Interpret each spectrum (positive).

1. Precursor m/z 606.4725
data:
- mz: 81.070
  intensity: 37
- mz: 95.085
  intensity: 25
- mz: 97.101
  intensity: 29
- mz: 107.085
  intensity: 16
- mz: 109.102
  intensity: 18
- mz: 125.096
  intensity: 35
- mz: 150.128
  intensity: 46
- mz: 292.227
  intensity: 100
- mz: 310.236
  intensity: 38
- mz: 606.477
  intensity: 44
Ion formula probably C36H64NO6+. (p = 0.89). RT 7.2 min.
Annotated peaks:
606.477 precursor
292.227 C18H30NO2+
150.128 C10H16N+
125.096 C8H13O+
109.102 C8H13+
107.085 C8H11+
97.101 C7H13+
95.085 C7H11+
81.070 C6H9+

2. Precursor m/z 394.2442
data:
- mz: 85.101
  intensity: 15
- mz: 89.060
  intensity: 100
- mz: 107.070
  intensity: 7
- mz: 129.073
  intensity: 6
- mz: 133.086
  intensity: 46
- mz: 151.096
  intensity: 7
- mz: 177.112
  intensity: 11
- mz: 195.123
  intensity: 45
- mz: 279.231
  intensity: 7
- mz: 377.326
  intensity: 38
By mass alone: 151.096 C6H15O4+, 133.086 C6H13O3+, 107.070 C4H11O3+, 89.060 C4H9O2+, 85.101 C6H13+. Tentative formulas, best first: C18H36NO8+ 0.17. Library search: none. RT 6.1 min.

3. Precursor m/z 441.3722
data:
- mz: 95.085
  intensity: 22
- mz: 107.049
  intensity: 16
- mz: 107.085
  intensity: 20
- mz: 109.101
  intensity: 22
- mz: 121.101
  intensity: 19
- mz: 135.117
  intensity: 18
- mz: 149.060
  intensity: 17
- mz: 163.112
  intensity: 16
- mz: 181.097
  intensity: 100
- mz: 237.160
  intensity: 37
Composition C30H49O2+; not identified further. (p = 1.00). RT 5.9 min.
Annotated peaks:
163.112 C11H15O+
149.060 C9H9O2+
135.117 C10H15+
121.101 C9H13+
109.101 C8H13+
107.085 C8H11+
107.049 C7H7O+
95.085 C7H11+

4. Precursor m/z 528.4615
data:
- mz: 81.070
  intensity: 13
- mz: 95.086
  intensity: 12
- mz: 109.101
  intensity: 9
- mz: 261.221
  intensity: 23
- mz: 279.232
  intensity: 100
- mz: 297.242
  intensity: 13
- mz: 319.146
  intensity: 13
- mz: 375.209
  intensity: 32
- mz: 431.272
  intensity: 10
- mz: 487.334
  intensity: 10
Ion formula probably C31H62NO5+. (p = 0.70). RT 7.4 min.
Annotated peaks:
297.242 C18H33O3+
279.232 C18H31O2+
261.221 C18H29O+
109.101 C8H13+
95.086 C7H11+
81.070 C6H9+

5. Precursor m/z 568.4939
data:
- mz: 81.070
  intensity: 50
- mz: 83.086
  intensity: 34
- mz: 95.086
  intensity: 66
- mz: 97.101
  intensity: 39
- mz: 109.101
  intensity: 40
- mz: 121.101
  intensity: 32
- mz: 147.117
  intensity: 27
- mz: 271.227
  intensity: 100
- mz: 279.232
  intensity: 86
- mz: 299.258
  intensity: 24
Ion formula probably C34H66NO5+. RT 7.6 min.
Annotated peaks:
299.258 C18H35O3+
279.232 C18H31O2+
271.227 C16H31O3+
147.117 C11H15+
121.101 C9H13+
109.101 C8H13+
97.101 C7H13+
95.086 C7H11+
83.086 C6H11+
81.070 C6H9+

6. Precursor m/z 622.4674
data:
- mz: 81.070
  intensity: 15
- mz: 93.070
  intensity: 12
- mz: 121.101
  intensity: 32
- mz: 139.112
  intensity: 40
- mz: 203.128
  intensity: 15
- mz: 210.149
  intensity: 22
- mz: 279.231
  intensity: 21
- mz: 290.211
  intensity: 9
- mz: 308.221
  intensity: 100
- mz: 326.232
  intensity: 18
Ion formula probably C36H64NO7+. (p = 0.80). RT 6.8 min.
Annotated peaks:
326.232 C18H32NO4+
308.221 C18H30NO3+
290.211 C18H28NO2+
279.231 C18H31O2+
210.149 C12H20NO2+
203.128 C10H19O4+
139.112 C9H15O+
121.101 C9H13+
93.070 C7H9+
81.070 C6H9+

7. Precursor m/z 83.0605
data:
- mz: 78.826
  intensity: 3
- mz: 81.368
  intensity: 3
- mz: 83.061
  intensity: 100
Ion formula probably C4H7N2+. Another ion of the same compound would help confirm this. RT 5.8 min.

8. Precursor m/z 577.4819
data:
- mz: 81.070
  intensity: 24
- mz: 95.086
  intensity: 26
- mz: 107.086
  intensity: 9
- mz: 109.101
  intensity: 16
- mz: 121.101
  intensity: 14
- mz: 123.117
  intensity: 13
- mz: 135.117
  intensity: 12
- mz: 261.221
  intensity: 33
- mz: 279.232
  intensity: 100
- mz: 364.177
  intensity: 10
Ion formula probably C36H65O5+. (p = 0.90). RT 7.7 min.
Annotated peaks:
279.232 C18H31O2+
261.221 C18H29O+
135.117 C10H15+
123.117 C9H15+
121.101 C9H13+
109.101 C8H13+
107.086 C8H11+
95.086 C7H11+
81.070 C6H9+

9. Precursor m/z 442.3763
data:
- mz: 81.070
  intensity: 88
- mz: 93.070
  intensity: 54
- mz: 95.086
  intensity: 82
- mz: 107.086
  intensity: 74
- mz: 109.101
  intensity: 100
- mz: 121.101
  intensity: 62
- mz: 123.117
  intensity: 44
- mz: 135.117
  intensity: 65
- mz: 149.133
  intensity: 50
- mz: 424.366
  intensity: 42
Composition C30H49O2+; not identified further. The selected precursor is its M+1 isotope peak. (p = 0.98). RT 6.6 min.

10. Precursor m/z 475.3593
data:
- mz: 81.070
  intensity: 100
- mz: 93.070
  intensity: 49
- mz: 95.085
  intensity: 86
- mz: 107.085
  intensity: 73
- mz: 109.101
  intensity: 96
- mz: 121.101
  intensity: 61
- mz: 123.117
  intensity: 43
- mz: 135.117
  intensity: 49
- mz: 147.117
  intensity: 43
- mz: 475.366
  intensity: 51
Tentative formulas, best first: C30H51O2S+ 0.69. If C30H51O2S+: peaks explained: 147.117 C11H15+, 135.117 C10H15+, 123.117 C9H15+, 121.101 C9H13+, 109.101 C8H13+, 107.085 C8H11+, 95.085 C7H11+, 93.070 C7H9+, 81.070 C6H9+. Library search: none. RT 7.2 min.

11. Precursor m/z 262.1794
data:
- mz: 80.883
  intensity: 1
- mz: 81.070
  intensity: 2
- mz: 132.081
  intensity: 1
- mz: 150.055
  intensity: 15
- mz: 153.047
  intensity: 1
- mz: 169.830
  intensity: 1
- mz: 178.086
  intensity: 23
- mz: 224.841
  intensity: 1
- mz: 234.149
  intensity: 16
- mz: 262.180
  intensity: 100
Ion C16H24NO2+, likely [M+H]+ of C16H23NO2; structure open. (p = 0.77). RT 5.9 min.
Ranked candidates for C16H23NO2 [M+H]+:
hexyl 1,2,3,4-tetrahydroquinoline-5-carboxylate, CCCCCCOC(=O)c1cccc2c1CCCN2 0.26
ethyl 4-(4,4-dimethylpiperidin-1-yl)benzoate, CCOC(=O)c1ccc(N2CCC(C)(C)CC2)cc1 0.22
hexyl 1,2,3,4-tetrahydroquinoline-6-carboxylate, CCCCCCOC(=O)c1ccc2c(c1)CCCN2 0.04
not listed 0.48
Annotated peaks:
262.180 precursor
234.149 C14H20NO2+ (loss of C2H4)
178.086 C10H12NO2+ (loss of C6H12)
150.055 C8H8NO2+
132.081 C9H10N+
81.070 C6H9+

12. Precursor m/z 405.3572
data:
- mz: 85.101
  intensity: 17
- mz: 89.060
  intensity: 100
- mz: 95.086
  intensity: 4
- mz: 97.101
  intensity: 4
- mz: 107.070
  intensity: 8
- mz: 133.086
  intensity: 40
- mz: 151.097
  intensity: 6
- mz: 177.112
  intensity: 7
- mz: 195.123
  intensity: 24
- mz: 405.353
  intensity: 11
Tentatively 2-[2-[2-(2-pentadecoxyethoxy)ethoxy]ethoxy]ethanol, CCCCCCCCCCCCCCCOCCOCCOCCOCCO or a related isomer (C23H48O5, [M+H]+). (p = 0.69). RT 6.7 min.
Ranked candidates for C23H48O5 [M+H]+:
2-[2-[2-(2-pentadecoxyethoxy)ethoxy]ethoxy]ethanol, CCCCCCCCCCCCCCCOCCOCCOCCOCCO 0.69
not listed 0.31
Annotated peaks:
405.353 precursor
195.123 C8H19O5+
151.097 C6H15O4+
107.070 C4H11O3+
97.101 C7H13+
95.086 C7H11+
85.101 C6H13+

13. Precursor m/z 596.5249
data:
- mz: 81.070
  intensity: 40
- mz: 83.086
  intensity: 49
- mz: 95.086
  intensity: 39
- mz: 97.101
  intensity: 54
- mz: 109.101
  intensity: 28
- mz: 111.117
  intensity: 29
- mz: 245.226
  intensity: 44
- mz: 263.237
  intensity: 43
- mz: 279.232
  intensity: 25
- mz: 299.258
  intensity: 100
Ion C36H70NO5+, likely [M+NH4]+ of C36H66O5; structure open. (p = 0.74). RT 7.9 min.
Annotated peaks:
299.258 C18H35O3+
279.232 C18H31O2+
263.237 C18H31O+
245.226 C18H29+
111.117 C8H15+
109.101 C8H13+
97.101 C7H13+
95.086 C7H11+
83.086 C6H11+
81.070 C6H9+

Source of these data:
Sample origin: Homo sapiens
Mass spectrometer: Q Exactive
Preparation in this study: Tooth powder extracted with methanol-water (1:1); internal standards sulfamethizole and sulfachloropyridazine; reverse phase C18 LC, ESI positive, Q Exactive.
Extract: methanol-water (1:1)
Clinical group: no disease reported
Material: tooth powder
Method: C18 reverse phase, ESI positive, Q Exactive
Title: phase2 1000 teeth
